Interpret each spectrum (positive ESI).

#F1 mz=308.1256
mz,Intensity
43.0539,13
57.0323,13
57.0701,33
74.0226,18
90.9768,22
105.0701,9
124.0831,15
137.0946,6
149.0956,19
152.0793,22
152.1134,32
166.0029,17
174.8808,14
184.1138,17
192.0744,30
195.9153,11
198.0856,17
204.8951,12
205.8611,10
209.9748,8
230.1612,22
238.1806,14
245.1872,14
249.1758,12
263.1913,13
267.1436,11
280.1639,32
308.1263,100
Composition C17H19NNaO3+; not identified further. This ion alone may not settle the call. Retention time: 9.5 min.

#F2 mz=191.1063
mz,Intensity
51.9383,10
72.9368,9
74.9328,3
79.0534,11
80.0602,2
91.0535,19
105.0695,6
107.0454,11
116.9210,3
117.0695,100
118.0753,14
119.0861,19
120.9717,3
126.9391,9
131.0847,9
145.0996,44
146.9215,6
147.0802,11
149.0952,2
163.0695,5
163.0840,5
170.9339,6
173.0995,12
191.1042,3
Composition C12H15O2+; not identified further. A better scan would help confirm this. Retention time: 7.7 min.
Fragment ions: 79.0534 C6H7+; 91.0535 C7H7+; 105.0695 C8H9+ loss of C4H6O2; 117.0695 C9H9+ loss of C3H6O2; 119.0861 C9H11+ loss of C3H4O2; 131.0847 C10H11+ loss of C2H4O2; 147.0802 C10H11O+ loss of C2H4O; 191.1042 precursor

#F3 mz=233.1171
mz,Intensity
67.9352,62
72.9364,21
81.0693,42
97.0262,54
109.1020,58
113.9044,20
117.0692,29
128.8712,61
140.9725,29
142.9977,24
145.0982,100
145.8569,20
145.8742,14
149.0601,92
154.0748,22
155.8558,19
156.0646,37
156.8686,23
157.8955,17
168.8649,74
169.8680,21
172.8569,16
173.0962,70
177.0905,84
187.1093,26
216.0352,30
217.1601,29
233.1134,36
Best ion formula, uncertain: C14H17O3+. Some main peaks are unassigned, so the spectrum may be mixed. Retention time: 8.6 min.

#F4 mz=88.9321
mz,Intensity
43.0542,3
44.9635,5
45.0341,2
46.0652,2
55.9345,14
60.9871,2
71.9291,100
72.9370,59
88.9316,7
Reads as inorganic or metal-containing ion. Retention time: 8.1 min.

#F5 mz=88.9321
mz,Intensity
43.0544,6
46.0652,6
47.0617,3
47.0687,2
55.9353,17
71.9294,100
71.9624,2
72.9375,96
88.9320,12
Reads as inorganic or metal-containing ion. Retention time: 9.2 min.

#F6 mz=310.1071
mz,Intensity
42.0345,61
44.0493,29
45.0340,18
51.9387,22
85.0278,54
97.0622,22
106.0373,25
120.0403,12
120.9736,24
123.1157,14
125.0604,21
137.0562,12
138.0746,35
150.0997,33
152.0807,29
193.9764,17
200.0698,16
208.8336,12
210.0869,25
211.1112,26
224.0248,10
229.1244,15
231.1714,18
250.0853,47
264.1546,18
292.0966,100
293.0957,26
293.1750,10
Best ion formula, uncertain: C18H16NO4+. Retention time: 8.2 min.
Possible structures for C18H15NO4 [M+H]+ (probability): O=C(O)CCc1nc(-c2ccc(O)cc2)c(-c2ccccc2)o1, p=10%; something else, p=90%
Fragment ions: 42.0345 C2H4N+; 44.0493 C2H6N+; 45.0340 C2H5O+; 85.0278 C4H5O2+; 125.0604 C7H9O2+; 200.0698 C12H10NO2+; 211.1112 C15H15O+ loss of C3HNO3; 250.0853 C16H12NO2+ loss of C2H4O2; 292.0966 C18H14NO3+ loss of H2O

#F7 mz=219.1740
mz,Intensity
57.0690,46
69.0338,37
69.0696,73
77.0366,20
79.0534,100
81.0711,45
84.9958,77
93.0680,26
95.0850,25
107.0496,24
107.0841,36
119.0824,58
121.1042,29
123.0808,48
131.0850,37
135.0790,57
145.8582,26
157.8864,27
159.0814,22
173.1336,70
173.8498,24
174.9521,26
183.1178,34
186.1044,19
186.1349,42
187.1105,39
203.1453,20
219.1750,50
Composition C15H23O+; not identified further. Retention time: 9.1 min.

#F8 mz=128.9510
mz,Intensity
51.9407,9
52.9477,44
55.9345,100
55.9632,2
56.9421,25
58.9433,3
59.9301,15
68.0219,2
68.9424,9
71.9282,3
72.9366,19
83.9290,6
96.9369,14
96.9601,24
Reads as inorganic or metal-containing ion. Retention time: 8.1 min.

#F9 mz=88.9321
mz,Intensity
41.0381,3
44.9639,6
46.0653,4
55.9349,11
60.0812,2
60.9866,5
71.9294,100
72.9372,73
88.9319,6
Reads as inorganic or metal-containing ion. Retention time: 8.6 min.

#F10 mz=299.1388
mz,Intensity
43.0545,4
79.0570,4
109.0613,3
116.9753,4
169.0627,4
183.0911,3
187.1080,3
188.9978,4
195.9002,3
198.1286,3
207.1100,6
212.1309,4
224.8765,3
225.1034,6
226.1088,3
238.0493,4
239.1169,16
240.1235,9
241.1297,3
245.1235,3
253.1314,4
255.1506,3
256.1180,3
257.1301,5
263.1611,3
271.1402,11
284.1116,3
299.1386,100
Best ion formula, uncertain: C17H19N2O3+. Retention time: 9.0 min.

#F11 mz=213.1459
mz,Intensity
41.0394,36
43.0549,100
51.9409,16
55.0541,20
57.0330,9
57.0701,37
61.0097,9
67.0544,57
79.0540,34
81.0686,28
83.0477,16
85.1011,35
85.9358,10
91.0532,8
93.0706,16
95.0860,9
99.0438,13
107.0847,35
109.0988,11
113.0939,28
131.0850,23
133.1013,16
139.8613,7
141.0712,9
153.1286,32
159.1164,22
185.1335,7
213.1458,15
Small ions: 107.0847 C8H11+, 85.1011 C6H13+, 57.0701 C4H9+, 43.0549 C3H7+. Formula: undetermined. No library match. Retention time: 8.5 min.

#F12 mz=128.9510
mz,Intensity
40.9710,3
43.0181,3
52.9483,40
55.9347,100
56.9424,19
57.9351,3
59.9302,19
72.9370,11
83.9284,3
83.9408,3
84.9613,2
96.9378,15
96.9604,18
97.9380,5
Reads as inorganic or metal-containing ion. Retention time: 8.9 min.

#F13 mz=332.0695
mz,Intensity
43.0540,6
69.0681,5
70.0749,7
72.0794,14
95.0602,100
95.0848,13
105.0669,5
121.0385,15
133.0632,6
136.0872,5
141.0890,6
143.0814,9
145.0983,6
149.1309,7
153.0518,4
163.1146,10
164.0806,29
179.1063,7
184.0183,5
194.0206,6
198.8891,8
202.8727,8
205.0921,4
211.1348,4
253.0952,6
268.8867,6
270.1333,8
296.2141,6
[M+H]+ of C15H13N3O4S; best candidate, uncertain: Piroxicam, CN1C(C(=O)Nc2ccccn2)=C(O)c2ccccc2S1(=O)=O. Likely class: Benzothiazines. Retention time: 7.9 min.
Possible structures for C15H13N3O4S [M+H]+ (probability): Piroxicam, CN1C(C(=O)Nc2ccccn2)=C(O)c2ccccc2S1(=O)=O, p=69%; something else, p=31%
Fragment ions: 43.0540 C3H7+; 95.0602 C5H7N2+; 121.0385 C6H5N2O+; 136.0872 C7H10N3+; 164.0806 C8H10N3O+

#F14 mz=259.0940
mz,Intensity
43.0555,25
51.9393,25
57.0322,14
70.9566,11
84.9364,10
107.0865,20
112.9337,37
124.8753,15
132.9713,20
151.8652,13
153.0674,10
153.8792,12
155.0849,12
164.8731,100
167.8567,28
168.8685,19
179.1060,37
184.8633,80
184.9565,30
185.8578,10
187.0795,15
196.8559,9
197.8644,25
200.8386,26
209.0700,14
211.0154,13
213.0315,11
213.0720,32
Best ion formula, uncertain: C13H16NaO4+. This ion alone may not settle the call. Some main peaks are unassigned, so the spectrum may be mixed. Retention time: 7.7 min.

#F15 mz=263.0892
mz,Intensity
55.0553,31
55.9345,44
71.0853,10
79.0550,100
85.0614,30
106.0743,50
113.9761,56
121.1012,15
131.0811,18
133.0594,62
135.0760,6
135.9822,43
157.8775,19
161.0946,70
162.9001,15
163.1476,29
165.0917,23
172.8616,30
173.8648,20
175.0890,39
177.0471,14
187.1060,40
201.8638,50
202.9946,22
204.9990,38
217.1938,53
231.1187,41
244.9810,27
Best ion formula, uncertain: C12H16NaO5+. Some main peaks are unassigned, so the spectrum may be mixed. Retention time: 8.8 min.

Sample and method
Source: Homo sapiens
Mass spectrometer: 6545 Q-TOF LC/MS
Run details: dose: 5 uL injection; method: reversed-phase LC
Study: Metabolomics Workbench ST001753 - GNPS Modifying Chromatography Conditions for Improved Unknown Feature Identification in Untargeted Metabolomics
Keywords: GNPS
